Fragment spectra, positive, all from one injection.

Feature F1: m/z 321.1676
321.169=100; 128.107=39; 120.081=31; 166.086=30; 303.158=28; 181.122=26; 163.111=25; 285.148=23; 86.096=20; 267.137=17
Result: Small ions: 163.111 C11H15O+, 128.107 C7H14NO+, 120.081 C8H10N+, 86.096 C5H12N+. No formula scored well. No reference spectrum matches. Observed at 250 s.

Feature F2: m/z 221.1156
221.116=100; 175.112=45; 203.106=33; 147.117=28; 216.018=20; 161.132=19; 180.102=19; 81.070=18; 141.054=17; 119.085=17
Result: C13H17O3+; most likely C13H16O3 as [M+H]+. No structure assigned. Confidence 0.79. Observed at 253 s.
Peak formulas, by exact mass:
81.070 C6H9+
119.085 C9H11+
141.054 C7H9O3+
147.117 C11H15+
175.112 C12H15O+
203.106 C13H15O2+
221.116 precursor

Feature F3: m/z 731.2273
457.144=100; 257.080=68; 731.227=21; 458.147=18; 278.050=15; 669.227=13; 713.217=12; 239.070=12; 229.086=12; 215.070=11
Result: Neutral losses: H2O to 713.217. Ranked ion formulas (unconfirmed): C34H39N2O16+ 0.51; C32H38F3N2O14+ 0.46. Under C34H39N2O16+: assigned ions: 713.217 C34H37N2O15+, 669.227 C33H37N2O13+, 278.050 C9H12NO9+, 257.080 C15H13O4+, 239.070 C15H11O3+, 229.086 C14H13O3+, 215.070 C13H11O3+. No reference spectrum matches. Observed at 236 s.

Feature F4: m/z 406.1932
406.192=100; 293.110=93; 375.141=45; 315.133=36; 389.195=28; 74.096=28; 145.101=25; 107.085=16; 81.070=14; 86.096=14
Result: Small ions: 145.101 C11H13+, 107.085 C8H11+, 86.096 C5H12N+, 81.070 C6H9+, 74.096 C4H12N+. No formula scored well. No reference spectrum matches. Observed at 252 s.

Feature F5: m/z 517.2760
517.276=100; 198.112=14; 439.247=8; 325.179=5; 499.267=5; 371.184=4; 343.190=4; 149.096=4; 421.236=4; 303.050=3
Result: Small ions: 149.096 C10H13O+. No formula scored well. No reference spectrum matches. Observed at 250 s.

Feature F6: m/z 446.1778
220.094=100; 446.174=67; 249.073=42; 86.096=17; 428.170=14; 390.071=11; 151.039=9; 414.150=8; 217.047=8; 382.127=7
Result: Ranked ion formulas (unconfirmed): C21H29NNaO8+ 0.73. If right, neutral C21H29NO8, [M+Na]+. Under C21H29NNaO8+: fragments: 414.150 C20H25NNaO7+, 249.073 C11H14NaO5+, 220.094 C10H15NNaO3+, 217.047 C10H10NaO4+, 151.039 C8H7O3+, 86.096 C5H12N+. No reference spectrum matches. Observed at 246 s.

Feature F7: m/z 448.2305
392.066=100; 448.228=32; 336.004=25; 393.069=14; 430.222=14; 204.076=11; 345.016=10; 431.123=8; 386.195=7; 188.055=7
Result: Best ion formula, uncertain: C24H34NO7+. This scan alone may not settle the call. Some main peaks are unassigned, so the spectrum may be mixed. Observed at 247 s.

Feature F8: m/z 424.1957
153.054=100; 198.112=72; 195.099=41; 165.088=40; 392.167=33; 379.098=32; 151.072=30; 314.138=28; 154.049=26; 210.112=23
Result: Best ion formula, uncertain: C21H30NO8+. Confidence 0.77. Observed at 246 s.
Peak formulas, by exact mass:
153.054 C8H9O3+
154.049 C7H8NO3+
198.112 C10H16NO3+
210.112 C11H16NO3+
314.138 C18H20NO4+

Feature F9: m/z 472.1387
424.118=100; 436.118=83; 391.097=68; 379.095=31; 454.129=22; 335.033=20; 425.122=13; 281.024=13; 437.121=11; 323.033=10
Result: Neutral losses: H2O to 454.129, 2 H2O to 436.118. No formula scored well. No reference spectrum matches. Observed at 248 s.

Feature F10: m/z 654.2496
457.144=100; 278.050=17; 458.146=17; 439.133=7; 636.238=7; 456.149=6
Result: Ranked ion formulas (unconfirmed): C30H44N3O9S2+ 0.19. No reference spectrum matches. Observed at 236 s.

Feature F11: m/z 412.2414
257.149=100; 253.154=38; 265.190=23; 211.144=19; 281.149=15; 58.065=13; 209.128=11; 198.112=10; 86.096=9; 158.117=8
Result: Small ions: 158.117 C8H16NO2+, 86.096 C5H12N+, 58.065 C3H8N+. No formula scored well. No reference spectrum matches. Observed at 246 s.

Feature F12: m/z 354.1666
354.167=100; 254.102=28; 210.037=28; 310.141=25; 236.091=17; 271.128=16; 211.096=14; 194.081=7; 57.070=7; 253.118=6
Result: C19H25NNaO4+; most likely C19H25NO4 as [M+Na]+. No structure assigned. Observed at 252 s.

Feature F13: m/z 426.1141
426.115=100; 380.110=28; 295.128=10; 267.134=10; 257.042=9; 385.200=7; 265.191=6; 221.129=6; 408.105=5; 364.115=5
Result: Best ion formula, uncertain: C20H21NNaO8+. This ion alone may not settle the call. Confidence 0.73. Observed at 240 s.
Peak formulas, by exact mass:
257.042 C12H10NaO5+
364.115 C19H19NNaO5+
380.110 C19H19NNaO6+
408.105 C20H19NNaO7+
426.115 precursor

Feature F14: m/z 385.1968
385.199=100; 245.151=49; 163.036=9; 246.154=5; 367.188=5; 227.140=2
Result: C21H30NaO5+; most likely C21H30O5 as [M+Na]+. No structure assigned. Confidence 0.85. Observed at 243 s.
Ranked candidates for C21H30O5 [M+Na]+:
Talarolutin A, CC1CC(=O)C2=C(O1)OC1(C)CCC3C(C)(C)C(O)CC(=O)C3(C)C1C2: 9%
CC1CC(=O)C2=C(O1)OC1(C)CCC3(O)C(C)(C)CCC(=O)C3(C)C1C2: 6%
other: 85%
Peak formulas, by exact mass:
163.036 C7H8NaO3+
227.140 C14H20NaO+
245.151 C14H22NaO2+
367.188 C21H28NaO4+
385.199 precursor

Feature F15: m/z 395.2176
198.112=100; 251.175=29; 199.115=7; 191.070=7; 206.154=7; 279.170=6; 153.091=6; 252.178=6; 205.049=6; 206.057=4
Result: Best ion formula, uncertain: C20H31N2O6+. Confidence 0.68. Observed at 244 s.
Peak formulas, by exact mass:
153.091 C9H13O2+
191.070 C11H11O3+
198.112 C10H16NO3+
205.049 C11H9O4+
206.154 C13H20NO+
251.175 C14H23N2O2+
279.170 C15H23N2O3+

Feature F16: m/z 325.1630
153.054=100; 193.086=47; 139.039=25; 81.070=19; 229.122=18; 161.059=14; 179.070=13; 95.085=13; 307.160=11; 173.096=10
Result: C17H25O6+; most likely C17H24O6 as [M+H]+. No structure assigned. Confidence 0.83. Observed at 250 s.
Peak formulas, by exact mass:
81.070 C6H9+
95.085 C7H11+
139.039 C7H7O3+
153.054 C8H9O3+
161.059 C10H9O2+
173.096 C12H13O+
179.070 C10H11O3+
193.086 C11H13O3+
229.122 C15H17O2+

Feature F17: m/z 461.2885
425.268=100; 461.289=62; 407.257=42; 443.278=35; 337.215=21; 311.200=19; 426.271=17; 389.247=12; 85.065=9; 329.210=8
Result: C27H41O6+; most likely C27H40O6 as [M+H]+. No structure assigned. Confidence 0.79. Observed at 238 s.
Peak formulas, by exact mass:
85.065 C5H9O+
311.200 C21H27O2+
329.210 C21H29O3+
389.247 C27H33O2+
407.257 C27H35O3+
425.268 C27H37O4+
443.278 C27H39O5+
461.289 precursor

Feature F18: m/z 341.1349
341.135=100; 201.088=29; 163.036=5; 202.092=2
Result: C18H22NaO5+; most likely C18H22O5 as [M+Na]+. No structure assigned. This ion alone may not settle the call. Confidence 0.82. Observed at 238 s.
Peak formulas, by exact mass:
163.036 C7H8NaO3+
201.088 C11H14NaO2+
341.135 precursor

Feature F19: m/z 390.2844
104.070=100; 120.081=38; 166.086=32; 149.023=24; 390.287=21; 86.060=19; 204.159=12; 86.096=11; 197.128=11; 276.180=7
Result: Best ion formula, uncertain: C20H40NO6+. This ion alone may not settle the call. Confidence 0.72. Observed at 246 s.
Peak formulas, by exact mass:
86.060 C4H8NO+
86.096 C5H12N+
104.070 C4H10NO2+
120.081 C8H10N+
149.023 C8H5O3+
166.086 C9H12NO2+
204.159 C10H22NO3+
276.180 C13H26NO5+
390.287 precursor

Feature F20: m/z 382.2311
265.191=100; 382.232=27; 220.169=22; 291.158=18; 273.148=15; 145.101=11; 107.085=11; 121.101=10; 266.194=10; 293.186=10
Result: Small ions: 145.101 C11H13+, 121.101 C9H13+, 107.085 C8H11+. No formula scored well. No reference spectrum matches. Observed at 250 s.

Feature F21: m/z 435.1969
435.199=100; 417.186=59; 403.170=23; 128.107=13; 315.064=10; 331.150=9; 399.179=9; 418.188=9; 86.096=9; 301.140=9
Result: Neutral losses: H2O to 417.186, CH4O to 403.170. Ranked ion formulas (unconfirmed): C18H31N2O10+ 0.69. If right, neutral C18H30N2O10, [M+H]+. Under C18H31N2O10+: fragment formulas: 417.186 C18H29N2O9+, 403.170 C17H27N2O9+, 331.150 C14H23N2O7+, 301.140 C13H21N2O6+, 128.107 C7H14NO+, 86.096 C5H12N+. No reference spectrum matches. Observed at 251 s.

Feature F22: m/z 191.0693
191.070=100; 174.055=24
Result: Best ion formula, uncertain: C11H11O3+. This scan alone may not settle the call. Observed at 237 s.

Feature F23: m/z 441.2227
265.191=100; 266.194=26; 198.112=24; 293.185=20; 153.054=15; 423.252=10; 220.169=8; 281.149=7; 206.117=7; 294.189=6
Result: Best ion formula, uncertain: C21H33N2O8+. This ion alone may not settle the call. Confidence 0.73. Observed at 246 s.
Peak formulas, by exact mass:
153.054 C8H9O3+
198.112 C10H16NO3+
206.117 C12H16NO2+
220.169 C14H22NO+
265.191 C15H25N2O2+
281.149 C14H21N2O4+
293.185 C16H25N2O3+

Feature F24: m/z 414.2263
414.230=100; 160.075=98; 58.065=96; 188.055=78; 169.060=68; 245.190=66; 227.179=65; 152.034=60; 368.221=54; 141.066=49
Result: Neutral losses: CH2O2 to 368.221. Small ions: 169.060 C7H9N2O3+, 141.066 C6H9N2O2+, 58.065 C3H8N+. No formula scored well. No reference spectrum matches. Observed at 248 s.

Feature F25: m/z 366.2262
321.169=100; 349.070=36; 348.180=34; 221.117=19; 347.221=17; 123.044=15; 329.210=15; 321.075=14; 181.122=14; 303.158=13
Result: C20H32NO5+; most likely C20H28O5 as [M+NH4]+. No structure assigned. Confidence 0.74. Observed at 247 s.
Peak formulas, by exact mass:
123.044 C7H7O2+
181.122 C11H17O2+
221.117 C13H17O3+
303.158 C18H23O4+
321.169 C18H25O5+

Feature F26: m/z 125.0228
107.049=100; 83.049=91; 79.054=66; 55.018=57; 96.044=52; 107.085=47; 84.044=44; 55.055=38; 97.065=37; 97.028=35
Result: The ion is C6H5O3+. This scan alone may not settle the call. Observed at 240 s.

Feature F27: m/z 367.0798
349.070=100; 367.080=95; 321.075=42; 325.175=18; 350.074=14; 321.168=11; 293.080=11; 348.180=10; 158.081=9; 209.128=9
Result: Neutral losses: H2O to 349.070, CH2O2 to 321.075, C2H2O3 to 293.080. Small ions: 158.081 C7H12NO3+. Ranked ion formulas (unconfirmed): C12H19N2O9S+ 0.49; C15H16ClN4O5+ 0.22. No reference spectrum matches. Observed at 245 s.

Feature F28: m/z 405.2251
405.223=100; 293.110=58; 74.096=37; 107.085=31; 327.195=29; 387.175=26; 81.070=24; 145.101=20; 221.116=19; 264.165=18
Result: Small ions: 145.101 C11H13+, 107.085 C8H11+, 81.070 C6H9+, 74.096 C4H12N+. No formula scored well. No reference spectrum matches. Observed at 252 s.

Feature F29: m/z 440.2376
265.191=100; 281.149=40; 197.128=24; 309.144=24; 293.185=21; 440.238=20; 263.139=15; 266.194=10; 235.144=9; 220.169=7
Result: Ranked ion formulas (unconfirmed): C21H34N3O7+ 0.39. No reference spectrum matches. Observed at 248 s.

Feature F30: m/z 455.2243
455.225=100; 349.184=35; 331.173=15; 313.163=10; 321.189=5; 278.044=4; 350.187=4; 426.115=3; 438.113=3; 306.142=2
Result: C22H32N4NaO5+; most likely C22H32N4O5 as [M+Na]+. No structure assigned. Confidence 0.81. Observed at 249 s.
Ranked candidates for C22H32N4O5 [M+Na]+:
CC(C)CC1NC(=O)C(C)N(C)C(=O)CNC(=O)C(C(O)c2ccccc2)N(C)C1=O: 51%
other: 49%
Peak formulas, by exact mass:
306.142 C13H21N3NaO4+
313.163 C15H22N4NaO2+
321.189 C14H26N4NaO3+
331.173 C15H24N4NaO3+
349.184 C15H26N4NaO4+
455.225 precursor

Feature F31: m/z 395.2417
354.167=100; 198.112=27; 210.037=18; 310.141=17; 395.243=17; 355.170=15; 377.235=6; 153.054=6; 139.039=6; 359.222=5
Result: The ion is C22H35O6+. This scan alone may not settle the call. Some main peaks are unassigned, so the spectrum may be mixed. Observed at 251 s.

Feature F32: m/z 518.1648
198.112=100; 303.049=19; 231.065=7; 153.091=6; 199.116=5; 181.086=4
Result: Ranked ion formulas (unconfirmed): C25H28NO11+ 0.82. If right, neutral C25H24O11, [M+NH4]+. Under C25H28NO11+: peaks explained: 303.049 C15H11O7+, 231.065 C13H11O4+, 198.112 C10H16NO3+, 181.086 C10H13O3+, 153.091 C9H13O2+. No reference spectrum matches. Observed at 239 s.

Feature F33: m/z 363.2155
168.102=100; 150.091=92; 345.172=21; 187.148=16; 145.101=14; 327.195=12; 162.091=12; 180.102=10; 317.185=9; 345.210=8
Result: The ion is C21H31O5+. This scan alone may not settle the call. Some main peaks are unassigned, so the spectrum may be mixed. Observed at 245 s.

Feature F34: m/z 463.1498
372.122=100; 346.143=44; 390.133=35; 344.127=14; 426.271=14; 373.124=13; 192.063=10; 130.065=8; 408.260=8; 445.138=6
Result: C25H23N2O7+; most likely C25H22N2O7 as [M+H]+. No structure assigned. Confidence 0.76. Observed at 236 s.
Peak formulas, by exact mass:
130.065 C9H8N+
344.127 C22H18NO3+
346.143 C22H20NO3+
372.122 C23H18NO4+
390.133 C23H20NO5+
445.138 C25H21N2O6+

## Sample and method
Species: Alternaria
MS platform: Q Exactive
Preparation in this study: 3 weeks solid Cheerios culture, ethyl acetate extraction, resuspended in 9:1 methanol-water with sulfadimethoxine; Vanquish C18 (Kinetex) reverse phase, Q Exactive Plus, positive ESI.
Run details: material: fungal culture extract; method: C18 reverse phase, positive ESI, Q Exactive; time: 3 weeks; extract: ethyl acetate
Study: Chemical and Genetic Fungal Diversity
MassIVE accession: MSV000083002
